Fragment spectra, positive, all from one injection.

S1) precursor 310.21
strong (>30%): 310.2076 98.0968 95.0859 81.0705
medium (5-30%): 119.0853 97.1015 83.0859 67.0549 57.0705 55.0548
Fragments with one fitting formula: 98.0968 C6H12N+, 97.1015 C7H13+, 95.0859 C7H11+, 83.0859 C6H11+, 81.0705 C6H9+, 67.0549 C5H7+, 57.0705 C4H9+, 55.0548 C4H7+. No confident formula. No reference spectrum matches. Retention time: 6.6 min.

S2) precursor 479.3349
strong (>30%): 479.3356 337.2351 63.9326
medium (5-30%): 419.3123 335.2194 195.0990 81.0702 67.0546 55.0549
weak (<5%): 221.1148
Fragments with one fitting formula: 81.0702 C6H9+, 67.0546 C5H7+, 55.0549 C4H7+. No confident formula. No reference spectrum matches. Retention time: 6.7 min.

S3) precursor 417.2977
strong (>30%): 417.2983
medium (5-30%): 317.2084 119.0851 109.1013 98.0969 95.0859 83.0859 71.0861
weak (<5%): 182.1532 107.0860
Fragments with one fitting formula: 119.0851 C9H11+, 109.1013 C8H13+, 107.0860 C8H11+, 98.0969 C6H12N+, 95.0859 C7H11+, 83.0859 C6H11+, 71.0861 C5H11+. No confident formula. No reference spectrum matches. Retention time: 6.8 min.

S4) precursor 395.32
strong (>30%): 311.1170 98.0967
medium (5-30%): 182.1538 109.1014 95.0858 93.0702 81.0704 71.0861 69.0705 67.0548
Fragments with one fitting formula: 109.1014 C8H13+, 98.0967 C6H12N+, 95.0858 C7H11+, 93.0702 C7H9+, 81.0704 C6H9+, 71.0861 C5H11+, 69.0705 C5H9+, 67.0548 C5H7+. No confident formula. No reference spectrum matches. Retention time: 6.8 min.

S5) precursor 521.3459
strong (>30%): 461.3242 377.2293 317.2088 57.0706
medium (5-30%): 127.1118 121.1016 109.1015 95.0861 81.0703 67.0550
Fragments with one fitting formula: 127.1118 C8H15O+, 109.1015 C8H13+, 95.0861 C7H11+, 81.0703 C6H9+, 67.0550 C5H7+, 57.0706 C4H9+. No confident formula. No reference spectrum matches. Retention time: 6.9 min.

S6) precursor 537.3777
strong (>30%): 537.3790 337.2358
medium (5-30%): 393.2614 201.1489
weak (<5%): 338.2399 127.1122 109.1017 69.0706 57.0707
Fragments with one fitting formula: 127.1122 C8H15O+, 109.1017 C8H13+. No confident formula. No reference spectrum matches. Retention time: 6.9 min.

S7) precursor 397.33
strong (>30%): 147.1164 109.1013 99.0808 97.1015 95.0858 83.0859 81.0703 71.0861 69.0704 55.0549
Fragments with one fitting formula: 147.1164 C11H15+, 109.1013 C8H13+, 99.0808 C6H11O+, 97.1015 C7H13+, 95.0858 C7H11+, 83.0859 C6H11+, 81.0703 C6H9+, 71.0861 C5H11+, 69.0704 C5H9+, 55.0549 C4H7+. No confident formula. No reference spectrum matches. Retention time: 7.2 min.

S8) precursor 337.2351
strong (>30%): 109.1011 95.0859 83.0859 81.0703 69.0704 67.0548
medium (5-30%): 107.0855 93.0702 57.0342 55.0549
Fragments with one fitting formula: 109.1011 C8H13+, 107.0855 C8H11+, 95.0859 C7H11+, 93.0702 C7H9+, 83.0859 C6H11+, 81.0703 C6H9+, 69.0704 C5H9+, 67.0548 C5H7+, 57.0342 C3H5O+, 55.0549 C4H7+. No confident formula. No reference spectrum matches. Retention time: 7.2 min.

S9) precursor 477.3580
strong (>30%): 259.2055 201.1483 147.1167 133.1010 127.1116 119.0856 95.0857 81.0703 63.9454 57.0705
Fragments with one fitting formula: 147.1167 C11H15+, 133.1010 C10H13+, 119.0856 C9H11+, 95.0857 C7H11+, 81.0703 C6H9+, 57.0705 C4H9+. No confident formula. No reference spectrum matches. Retention time: 7.2 min.

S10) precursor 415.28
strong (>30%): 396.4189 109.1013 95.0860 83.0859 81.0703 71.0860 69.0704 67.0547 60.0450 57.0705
Fragments with one fitting formula: 109.1013 C8H13+, 95.0860 C7H11+, 83.0859 C6H11+, 81.0703 C6H9+, 71.0860 C5H11+, 69.0704 C5H9+, 67.0547 C5H7+, 60.0450 C2H6NO+, 57.0705 C4H9+. No confident formula. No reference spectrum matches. Retention time: 7.4 min.

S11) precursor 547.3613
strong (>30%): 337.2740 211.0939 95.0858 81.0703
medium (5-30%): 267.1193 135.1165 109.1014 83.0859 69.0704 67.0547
Fragments with one fitting formula: 135.1165 C10H15+, 109.1014 C8H13+, 95.0858 C7H11+, 83.0859 C6H11+, 81.0703 C6H9+, 69.0704 C5H9+, 67.0547 C5H7+. No confident formula. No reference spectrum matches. Retention time: 7.5 min.

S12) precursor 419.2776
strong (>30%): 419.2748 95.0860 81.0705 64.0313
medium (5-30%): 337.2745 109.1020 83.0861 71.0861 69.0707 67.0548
Fragments with one fitting formula: 109.1020 C8H13+, 95.0860 C7H11+, 83.0861 C6H11+, 81.0705 C6H9+, 71.0861 C5H11+, 69.0707 C5H9+, 67.0548 C5H7+. No confident formula. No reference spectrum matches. Retention time: 7.5 min.

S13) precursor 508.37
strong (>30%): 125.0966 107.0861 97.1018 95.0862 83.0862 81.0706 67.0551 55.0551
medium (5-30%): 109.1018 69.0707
Best ion formula, uncertain: C30H51O6+. The selected precursor is its M+1 isotope peak. Retention time: 7.5 min.

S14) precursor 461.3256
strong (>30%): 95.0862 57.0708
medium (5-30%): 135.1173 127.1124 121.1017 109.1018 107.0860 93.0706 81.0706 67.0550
Fragments with one fitting formula: 135.1173 C10H15+, 127.1124 C8H15O+, 109.1018 C8H13+, 107.0860 C8H11+, 95.0862 C7H11+, 93.0706 C7H9+, 81.0706 C6H9+, 67.0550 C5H7+. No confident formula. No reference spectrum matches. Retention time: 7.5 min.

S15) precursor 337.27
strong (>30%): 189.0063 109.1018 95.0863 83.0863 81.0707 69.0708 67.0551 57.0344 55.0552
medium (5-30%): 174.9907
Fragments with one fitting formula: 109.1018 C8H13+, 95.0863 C7H11+, 83.0863 C6H11+, 81.0707 C6H9+. No confident formula. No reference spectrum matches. Retention time: 7.5 min.

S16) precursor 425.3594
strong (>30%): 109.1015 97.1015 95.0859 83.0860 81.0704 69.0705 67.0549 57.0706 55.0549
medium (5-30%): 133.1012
Fragments with one fitting formula: 133.1012 C10H13+, 109.1015 C8H13+, 97.1015 C7H13+, 95.0859 C7H11+, 83.0860 C6H11+, 81.0704 C6H9+, 69.0705 C5H9+, 67.0549 C5H7+, 57.0706 C4H9+, 55.0549 C4H7+. No confident formula. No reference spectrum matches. Retention time: 7.6 min.

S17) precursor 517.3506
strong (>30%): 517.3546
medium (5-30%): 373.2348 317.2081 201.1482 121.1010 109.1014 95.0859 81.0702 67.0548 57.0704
Fragments with one fitting formula: 109.1014 C8H13+, 95.0859 C7H11+, 81.0702 C6H9+, 67.0548 C5H7+, 57.0704 C4H9+. No confident formula. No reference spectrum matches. Retention time: 7.7 min.

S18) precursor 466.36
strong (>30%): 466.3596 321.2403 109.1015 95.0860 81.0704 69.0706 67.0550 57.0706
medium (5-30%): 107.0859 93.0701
Fragments with one fitting formula: 109.1015 C8H13+, 107.0859 C8H11+, 95.0860 C7H11+, 93.0701 C7H9+, 81.0704 C6H9+, 69.0706 C5H9+, 67.0550 C5H7+, 57.0706 C4H9+. No confident formula. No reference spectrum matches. Retention time: 7.7 min.

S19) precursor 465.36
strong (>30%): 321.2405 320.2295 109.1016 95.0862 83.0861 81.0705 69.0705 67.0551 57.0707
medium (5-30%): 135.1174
Fragments with one fitting formula: 135.1174 C10H15+, 109.1016 C8H13+, 95.0862 C7H11+, 83.0861 C6H11+, 81.0705 C6H9+, 69.0705 C5H9+. No confident formula. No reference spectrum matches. Retention time: 7.8 min.

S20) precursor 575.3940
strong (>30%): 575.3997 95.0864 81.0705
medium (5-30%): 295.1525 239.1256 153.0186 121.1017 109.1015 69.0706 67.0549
Fragments with one fitting formula: 109.1015 C8H13+, 95.0864 C7H11+, 81.0705 C6H9+, 69.0706 C5H9+, 67.0549 C5H7+. No confident formula. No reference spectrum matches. Retention time: 7.8 min.

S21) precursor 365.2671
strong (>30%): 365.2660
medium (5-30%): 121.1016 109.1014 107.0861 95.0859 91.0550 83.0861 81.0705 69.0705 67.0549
Fragments with one fitting formula: 109.1014 C8H13+, 107.0861 C8H11+, 95.0859 C7H11+, 91.0550 C7H7+, 83.0861 C6H11+, 81.0705 C6H9+, 69.0705 C5H9+, 67.0549 C5H7+. No confident formula. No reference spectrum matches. Retention time: 7.8 min.

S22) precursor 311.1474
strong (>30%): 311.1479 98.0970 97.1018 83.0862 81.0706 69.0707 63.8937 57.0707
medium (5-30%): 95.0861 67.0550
Fragments with one fitting formula: 98.0970 C6H12N+, 97.1018 C7H13+, 95.0861 C7H11+, 83.0862 C6H11+, 81.0706 C6H9+, 69.0707 C5H9+, 67.0550 C5H7+. No confident formula. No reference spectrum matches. Retention time: 7.9 min.

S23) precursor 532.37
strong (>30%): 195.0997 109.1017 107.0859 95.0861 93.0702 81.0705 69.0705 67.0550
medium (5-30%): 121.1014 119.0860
Best ion formula, uncertain: C30H52NaO6+. Retention time: 8.0 min.

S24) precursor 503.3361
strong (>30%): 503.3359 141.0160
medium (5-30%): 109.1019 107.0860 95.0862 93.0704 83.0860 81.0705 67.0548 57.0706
Fragments with one fitting formula: 109.1019 C8H13+, 107.0860 C8H11+, 95.0862 C7H11+, 93.0704 C7H9+, 83.0860 C6H11+, 81.0705 C6H9+, 67.0548 C5H7+, 57.0706 C4H9+. No confident formula. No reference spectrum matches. Retention time: 8.0 min.

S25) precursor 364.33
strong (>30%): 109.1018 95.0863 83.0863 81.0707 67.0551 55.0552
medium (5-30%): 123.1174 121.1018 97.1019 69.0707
Tentatively the lipid FA 24:2;O (C24H44O3, [M+H-H2O]+). The selected precursor is its M+1 isotope peak. Retention time: 8.0 min.

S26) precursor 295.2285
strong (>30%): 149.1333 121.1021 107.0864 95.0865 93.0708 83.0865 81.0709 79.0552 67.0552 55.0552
Fragments with one fitting formula: 149.1333 C11H17+, 107.0864 C8H11+. No confident formula. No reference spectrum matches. Retention time: 8.0 min.

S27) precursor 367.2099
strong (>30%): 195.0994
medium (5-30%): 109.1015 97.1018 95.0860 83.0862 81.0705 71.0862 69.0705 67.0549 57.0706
Fragments with one fitting formula: 109.1015 C8H13+, 97.1018 C7H13+, 95.0860 C7H11+, 83.0862 C6H11+, 81.0705 C6H9+, 71.0862 C5H11+, 69.0705 C5H9+, 67.0549 C5H7+, 57.0706 C4H9+. No confident formula. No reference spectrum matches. Retention time: 8.1 min.

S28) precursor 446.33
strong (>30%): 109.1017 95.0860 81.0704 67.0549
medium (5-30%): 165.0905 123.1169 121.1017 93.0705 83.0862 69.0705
Fragments with one fitting formula: 123.1169 C9H15+, 109.1017 C8H13+, 95.0860 C7H11+, 93.0705 C7H9+, 83.0862 C6H11+, 81.0704 C6H9+, 69.0705 C5H9+, 67.0549 C5H7+. No confident formula. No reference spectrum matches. Retention time: 8.2 min.

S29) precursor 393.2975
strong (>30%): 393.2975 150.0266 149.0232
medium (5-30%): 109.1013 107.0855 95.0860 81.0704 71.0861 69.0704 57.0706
Fragments with one fitting formula: 109.1013 C8H13+, 107.0855 C8H11+, 95.0860 C7H11+, 81.0704 C6H9+, 71.0861 C5H11+, 69.0704 C5H9+, 57.0706 C4H9+. No confident formula. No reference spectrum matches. Retention time: 8.3 min.

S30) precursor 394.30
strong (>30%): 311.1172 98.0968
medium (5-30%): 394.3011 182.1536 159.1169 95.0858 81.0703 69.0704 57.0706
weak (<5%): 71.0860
Fragments with one fitting formula: 159.1169 C12H15+, 98.0968 C6H12N+, 95.0858 C7H11+, 81.0703 C6H9+, 69.0704 C5H9+, 57.0706 C4H9+. No confident formula. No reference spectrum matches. Retention time: 8.3 min.

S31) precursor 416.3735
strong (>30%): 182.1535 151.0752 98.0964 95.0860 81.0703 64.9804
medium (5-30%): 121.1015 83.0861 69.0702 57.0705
Fragments with one fitting formula: 98.0964 C6H12N+, 95.0860 C7H11+, 83.0861 C6H11+, 81.0703 C6H9+, 69.0702 C5H9+, 57.0705 C4H9+. No confident formula. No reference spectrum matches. Retention time: 8.3 min.

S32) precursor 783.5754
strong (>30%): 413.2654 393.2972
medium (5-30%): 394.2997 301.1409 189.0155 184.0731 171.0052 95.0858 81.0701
Fragments with one fitting formula: 95.0858 C7H11+, 81.0701 C6H9+. No confident formula. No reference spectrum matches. Retention time: 8.3 min.

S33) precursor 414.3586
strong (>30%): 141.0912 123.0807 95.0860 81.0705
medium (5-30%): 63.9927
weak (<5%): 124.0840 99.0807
Fragments with one fitting formula: 141.0912 C8H13O2+, 123.0807 C8H11O+, 95.0860 C7H11+, 81.0705 C6H9+. No confident formula. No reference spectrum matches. Retention time: 8.4 min.

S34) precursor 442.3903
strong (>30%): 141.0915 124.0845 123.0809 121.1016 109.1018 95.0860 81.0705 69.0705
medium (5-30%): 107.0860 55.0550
Fragments with one fitting formula: 141.0915 C8H13O2+, 123.0809 C8H11O+, 109.1018 C8H13+, 107.0860 C8H11+, 95.0860 C7H11+, 81.0705 C6H9+, 69.0705 C5H9+, 55.0550 C4H7+. No confident formula. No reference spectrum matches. Retention time: 8.4 min.

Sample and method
Organism: Euphorbiaceae
MS platform: Q-Exactive Plus
Preparation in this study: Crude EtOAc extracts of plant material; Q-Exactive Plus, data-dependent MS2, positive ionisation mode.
Extract: ethyl acetate
Material: plant crude extract
Method: Q-Exactive Plus, ddMS2, positive mode
Setting: New Caledonia
Dataset: New Caledonian Euphorbiaceae part1
MassIVE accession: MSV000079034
